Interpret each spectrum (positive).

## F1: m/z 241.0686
159.0660|42% C7H11O4+ (loss of C2H3NaO2)
181.0474|100% C7H10NaO4+ (loss of C2H4O2)
241.0686|79% C9H14NaO6+ (precursor)
ID: Likely triacetin, CC(=O)OCC(COC(C)=O)OC(C)=O or a close isomer (C9H14O6, [M+Na]+). Estimated probability 0.81. Retention time: 0.0 min.
Candidates for C9H14O6 [M+Na]+, with the chance of each: triacetin, CC(=O)OCC(COC(C)=O)OC(C)=O, p=0.44 | dimethyl 3-acetyloxypentanedioate, COC(=O)CC(CC(=O)OC)OC(C)=O, p=0.06 | other, p=0.50

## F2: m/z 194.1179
58.0657|20% C3H8N+
107.0493|3% C7H7O+ (loss of C4H9NO)
135.0442|68% C8H7O2+ (loss of C3H9N)
194.1178|100% C11H16NO2+ (precursor)
ID: Tentatively (4-carboxyphenyl)methyl-trimethylazanium, C[N+](C)(C)Cc1ccc(C(=O)O)cc1 (C11H16NO2, [M]+). Estimated probability 0.58. Retention time: 0.0 min.
Candidates for C11H16NO2 [M]+, with the chance of each: (4-carboxyphenyl)methyl-trimethylazanium, C[N+](C)(C)Cc1ccc(C(=O)O)cc1, p=0.58 | (3-carboxyphenyl)methyl-trimethylazanium, C[N+](C)(C)Cc1cccc(C(=O)O)c1, p=0.06 | other, p=0.36

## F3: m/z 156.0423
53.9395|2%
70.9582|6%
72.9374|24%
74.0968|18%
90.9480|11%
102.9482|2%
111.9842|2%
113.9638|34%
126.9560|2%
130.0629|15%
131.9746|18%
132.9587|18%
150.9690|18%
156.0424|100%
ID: Likely inorganic or metal-containing ion. A better scan would help confirm this. Estimated probability 0.78. Retention time: 0.1 min.

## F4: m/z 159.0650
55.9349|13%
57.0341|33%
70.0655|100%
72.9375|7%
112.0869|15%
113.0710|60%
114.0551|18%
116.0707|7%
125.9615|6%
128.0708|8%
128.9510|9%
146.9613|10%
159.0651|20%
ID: By mass alone: 114.0551 C5H8NO2+, 113.0710 C5H9N2O+, 57.0341 C3H5O+. No confident formula. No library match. Retention time: 0.2 min.

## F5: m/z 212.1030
96.0682|14%
109.0761|100% C6H9N2+
126.1027|10% C6H12N3+ (loss of C3H2O3)
153.0661|18% C7H9N2O2+ from *C(Cc1cncn1C)C(=O)O
166.0976|5% C8H12N3O+ (loss of CH2O2)
168.1132|17% C8H14N3O+ (loss of CO2)
170.0925|18% C7H12N3O2+ (loss of C2H2O)
194.0925|8% C9H12N3O2+ (loss of H2O)
212.1032|82% C9H14N3O3+ (precursor)
ID: [M+H]+ of C9H13N3O3, probably N-Acetyl-3-methylhistidine, CC(=O)NC(Cc1cncn1C)C(=O)O. Likely class: Carboxylic acids and derivatives. Estimated probability 0.71. Retention time: 0.2 min.
Candidates for C9H13N3O3 [M+H]+, with the chance of each: N-Acetyl-3-methylhistidine, CC(=O)NC(Cc1cncn1C)C(=O)O, p=0.71 | N-Acetyl-1-methyl-histidine, CC(=O)NC(Cc1cn(C)cn1)C(=O)O, p=0.07 | other, p=0.22

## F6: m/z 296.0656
86.0966|17% C5H12N+
104.1071|100% C5H14NO+ choline
236.9927|29% C5H11KO6P+ from *CCOP(=O)([O-])OCC(O)CO
296.0659|25% C8H20KNO6P+ (precursor)
ID: [M+K]+ of C8H20NO6P, probably Glycero-3-phosphocholine, C[N+](C)(C)CCOP(=O)([O-])OCC(O)CO. Likely class: Glycerophospholipids. Estimated probability 0.87. Retention time: 0.2 min.
Candidates for C8H20NO6P [M+K]+, with the chance of each: Glycero-3-phosphocholine, C[N+](C)(C)CCOP(=O)([O-])OCC(O)CO, p=0.87 | other, p=0.13

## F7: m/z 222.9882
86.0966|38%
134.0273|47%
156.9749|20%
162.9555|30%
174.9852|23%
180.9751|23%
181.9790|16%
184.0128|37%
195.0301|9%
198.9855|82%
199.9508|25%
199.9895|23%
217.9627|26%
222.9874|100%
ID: Mass differences fit CH4S to 174.9852. No confident formula. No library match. Retention time: 0.2 min.

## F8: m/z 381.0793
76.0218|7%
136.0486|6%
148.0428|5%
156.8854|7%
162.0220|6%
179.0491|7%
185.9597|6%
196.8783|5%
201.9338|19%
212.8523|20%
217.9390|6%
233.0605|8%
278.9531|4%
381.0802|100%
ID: Likely inorganic or metal-containing ion. Estimated probability 0.80. Retention time: 0.2 min.

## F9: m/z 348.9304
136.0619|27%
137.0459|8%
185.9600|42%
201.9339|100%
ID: Likely inorganic or metal-containing ion. Estimated probability 0.80. Retention time: 0.2 min.

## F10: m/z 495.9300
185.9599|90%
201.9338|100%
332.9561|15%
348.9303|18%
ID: Likely inorganic or metal-containing ion. Estimated probability 0.80. Retention time: 0.2 min.

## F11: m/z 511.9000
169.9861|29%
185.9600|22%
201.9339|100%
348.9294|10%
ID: Likely inorganic or metal-containing ion. Estimated probability 0.80. Retention time: 0.2 min.

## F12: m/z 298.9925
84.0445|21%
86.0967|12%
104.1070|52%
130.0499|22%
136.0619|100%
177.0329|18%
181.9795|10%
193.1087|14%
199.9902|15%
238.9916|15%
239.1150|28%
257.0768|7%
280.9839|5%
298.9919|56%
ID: By mass alone: 86.0967 C5H12N+, 84.0445 C4H6NO+. Possible markers: 84.0445 (glutamate or glutamine fragment). No confident formula. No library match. Retention time: 0.3 min.

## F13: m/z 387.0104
65.0226|5% CH5O3+
134.9843|57%
142.9483|7%
174.0387|36% C4H6N4O4+•
175.0018|39%
181.9791|41%
199.9908|37%
250.9720|44% C5H9KO7P+
252.8958|6%
259.9802|6%
272.9686|10% C6H7KN2O6P+
288.9828|68%
306.9944|100%
387.0107|40% C10H13KN4O8P+ (precursor)
ID: Ion formula probably C10H13KN4O8P+. Likely class: Purine nucleotides. Estimated probability 0.85. Retention time: 0.3 min.

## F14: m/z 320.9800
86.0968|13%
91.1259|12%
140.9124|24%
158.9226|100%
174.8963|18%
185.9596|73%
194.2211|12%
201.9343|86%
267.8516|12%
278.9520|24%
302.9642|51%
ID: Likely inorganic or metal-containing ion. Estimated probability 0.65. Retention time: 0.3 min.

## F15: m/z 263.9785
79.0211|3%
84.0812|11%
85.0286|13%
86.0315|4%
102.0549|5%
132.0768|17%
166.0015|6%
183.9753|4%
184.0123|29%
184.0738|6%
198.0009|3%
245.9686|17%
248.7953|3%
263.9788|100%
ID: Mass differences fit H2O to 245.9686, HPO3 to 184.0123, H3PO4 to 166.0015. No confident formula. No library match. Retention time: 0.3 min.

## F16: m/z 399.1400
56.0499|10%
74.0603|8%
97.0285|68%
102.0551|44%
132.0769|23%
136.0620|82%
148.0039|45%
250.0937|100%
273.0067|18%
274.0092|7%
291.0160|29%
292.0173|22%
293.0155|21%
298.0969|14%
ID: By mass alone: 136.0620 C5H6N5+, 102.0551 C4H8NO2+, 97.0285 C5H5O2+, 74.0603 C3H8NO+, 56.0499 C3H6N+. Possible markers: 136.0620 (protonated adenine). No confident formula. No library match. Retention time: 0.3 min.

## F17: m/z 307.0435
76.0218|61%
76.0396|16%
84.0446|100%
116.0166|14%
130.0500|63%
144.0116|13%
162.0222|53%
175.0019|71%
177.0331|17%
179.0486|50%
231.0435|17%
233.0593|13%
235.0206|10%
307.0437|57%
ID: Mass differences fit C5H8O4 to 175.0019. By mass alone: 130.0500 C5H8NO3+, 84.0446 C4H6NO+, 76.0396 C2H6NO2+. Possible markers: 84.0446 (glutamate or glutamine fragment). Candidate ion formulas, none certain: C8H12N4O7P+ (score 0.10, explains 59%). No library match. Retention time: 0.3 min.

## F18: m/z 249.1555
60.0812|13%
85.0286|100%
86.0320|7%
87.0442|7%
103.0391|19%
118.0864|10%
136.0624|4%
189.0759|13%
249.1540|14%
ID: By mass alone: 118.0864 C5H12NO2+, 85.0286 C4H5O2+, 60.0812 C3H10N+. Possible markers: 85.0286 (the acylcarnitine marker). Candidate ion formulas, none certain: C9H21N4O4+ (score 0.18, explains 72%). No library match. Retention time: 0.3 min.

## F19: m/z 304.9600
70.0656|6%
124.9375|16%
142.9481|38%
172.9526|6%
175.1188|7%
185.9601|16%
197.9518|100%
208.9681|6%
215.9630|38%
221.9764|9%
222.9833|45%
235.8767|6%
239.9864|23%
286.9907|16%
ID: Likely inorganic or metal-containing ion. Estimated probability 0.65. Retention time: 0.3 min.

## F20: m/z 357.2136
67.9573|7%
70.0654|36% C4H8N+
72.0810|11% C4H10N+
84.0810|17% C5H10N+
124.0763|8% C7H10NO+
130.0502|7% C5H8NO3+
142.0871|16% C7H12NO2+
152.0704|9% C8H10NO2+
155.1185|9% C8H15N2O+
160.9260|7%
229.1547|45% C11H21N2O3+
357.2124|100% C16H29N4O5+ (precursor)
ID: Ion formula probably C16H29N4O5+. Estimated probability 0.65. Retention time: 0.4 min.

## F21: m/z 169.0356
70.0403|3%
96.0682|3%
98.0349|4% C3H4N3O+ (loss of C2HNO2)
109.0758|5%
126.0299|14% C4H4N3O2+ (loss of HNCO)
128.9510|5%
130.9819|3%
141.0408|34% C4H5N4O2+ (loss of CO)
144.9976|3%
146.9615|3%
152.0093|12%
169.0358|100% C5H5N4O3+ (precursor)
ID: [M+H]+ of C5H4N4O3, probably Uric acid, O=c1[nH]c(=O)c2[nH]c(O)nc2[nH]1. Likely class: Imidazopyrimidines. Estimated probability 0.84. Retention time: 0.4 min.
Candidates for C5H4N4O3 [M+H]+, with the chance of each: Uric acid, O=c1[nH]c(=O)c2[nH]c(O)nc2[nH]1, p=0.84 | 2,4-dihydro-1H-pyrazolo[4,3-d]pyrimidine-3,5,7-trione, O=c1[nH]c(=O)c2[nH][nH]c(=O)c2[nH]1, p=0.04 | other, p=0.12

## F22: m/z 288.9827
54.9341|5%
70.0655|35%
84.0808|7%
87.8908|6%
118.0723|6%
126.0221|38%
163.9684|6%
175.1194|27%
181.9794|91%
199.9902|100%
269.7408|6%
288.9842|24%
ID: By mass alone: 84.0808 C5H10N+, 70.0655 C4H8N+. Possible markers: 70.0655 (proline immonium). No confident formula. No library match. Retention time: 0.4 min.

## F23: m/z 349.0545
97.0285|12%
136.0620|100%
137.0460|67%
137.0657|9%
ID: The ion is C10H14N4O8P+. This ion alone may not settle the call. Retention time: 0.4 min.

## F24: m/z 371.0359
119.0105|87% C5H4NaO2+
120.9661|100%
159.0278|74% C5H4N4NaO+
234.9980|37%
248.8951|4%
291.0172|10%
323.2444|5%
ID: [M+Na]+ of C10H13N4O8P, probably Inosine-5'-monophosphate, O=c1nc[nH]c2c1ncn2C1OC(COP(=O)(O)O)C(O)C1O. Likely class: Purine nucleotides. Estimated probability 0.74. Retention time: 0.4 min.
Candidates for C10H13N4O8P [M+Na]+, with the chance of each: Inosine-5'-monophosphate, O=c1nc[nH]c2c1ncn2C1OC(COP(=O)(O)O)C(O)C1O, p=0.74 | other, p=0.26

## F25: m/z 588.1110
97.0287|16% C5H5O2+
136.0620|100% C5H6N5+
232.0827|4%
428.0370|14%
ID: [M+H]+ of C17H27N5O14P2; a weak lead is CCOC1OC(COP(=O)(O)OP(=O)(O)OCC2OC(n3cnc4c(N)ncnc43)C(O)C2O)C(O)C1O or something close to it. Likely class: Purine nucleotides. Estimated probability 0.69. Retention time: 0.4 min.
Candidates for C17H27N5O14P2 [M+H]+, with the chance of each: CCOC1OC(COP(=O)(O)OP(=O)(O)OCC2OC(n3cnc4c(N)ncnc43)C(O)C2O)C(O)C1O, p=0.69 | other, p=0.31

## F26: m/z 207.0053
53.0391|20% C4H5+
60.0812|7%
81.0338|75% C5H5O+
85.0284|36% C4H5O2+
86.0320|9%
87.0326|19%
98.9842|9% H4O4P+
99.0441|22% C5H7O2+
109.0285|100% C6H5O2+ (loss of H3PO4)
127.0390|18% C6H7O3+ (loss of HPO3)
147.0538|8%
184.0121|6%
184.9302|6%
202.9397|11%
ID: Ion formula probably C6H8O6P+. Estimated probability 0.62. Retention time: 0.4 min.

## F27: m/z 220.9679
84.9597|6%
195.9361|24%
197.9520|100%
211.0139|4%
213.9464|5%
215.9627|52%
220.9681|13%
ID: Likely inorganic or metal-containing ion. Estimated probability 0.80. Retention time: 0.4 min.

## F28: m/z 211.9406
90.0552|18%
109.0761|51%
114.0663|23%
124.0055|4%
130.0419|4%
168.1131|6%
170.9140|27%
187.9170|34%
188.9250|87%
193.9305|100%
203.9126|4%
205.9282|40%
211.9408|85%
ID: Likely inorganic or metal-containing ion. Estimated probability 0.80. Retention time: 0.4 min.

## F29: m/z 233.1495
56.0499|10% C3H6N+
74.0603|100% C3H8NO+
76.0220|12%
85.0285|25% C4H5O2+
86.0966|14% C5H12N+
97.0286|11% C5H5O2+
132.1019|20% C6H14NO2+
187.1447|11% C9H19N2O2+ (loss of CH2O2)
233.1498|7% C10H21N2O4+ (precursor)
ID: Likely formula C10H20N2O4 ([M+H]+, ion C10H21N2O4+). Likely class: Carboxylic acids and derivatives. Estimated probability 0.96. Retention time: 0.5 min.
Candidates for C10H20N2O4 [M+H]+, with the chance of each: Threonylleucine, CC(C)CC(NC(=O)C(N)C(C)O)C(=O)O, p=0.30 | Thr-Ile, CCC(C)C(NC(=O)C(N)C(C)O)C(=O)O, p=0.10 | other, p=0.60

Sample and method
Source: Mus musculus
MS platform: Q Exactive
Method: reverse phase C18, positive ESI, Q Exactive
Extract: methanol-water (1:1)
Material: esophagus
Project: ABX 3D Mouse Plates 1-16
Tags: 3DMouse
MassIVE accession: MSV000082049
